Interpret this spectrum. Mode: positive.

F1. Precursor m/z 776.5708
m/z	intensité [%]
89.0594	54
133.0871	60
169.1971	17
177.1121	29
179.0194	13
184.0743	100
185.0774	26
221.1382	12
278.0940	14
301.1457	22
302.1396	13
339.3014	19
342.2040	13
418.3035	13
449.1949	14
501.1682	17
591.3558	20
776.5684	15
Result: Fragments with one fitting formula: 89.0594 C4H9O2+. Formula: undetermined. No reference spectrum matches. tR 439 s.

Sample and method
Organism or sample type: Homo sapiens
Instrument: maXis
Sample metadata: material: mouth rinse; method: C18 reversed-phase, positive ESI, maXis qTOF
Study: Cross Sectional CF Sputum Samples
Tags: cystic fibrosis, sputum
MassIVE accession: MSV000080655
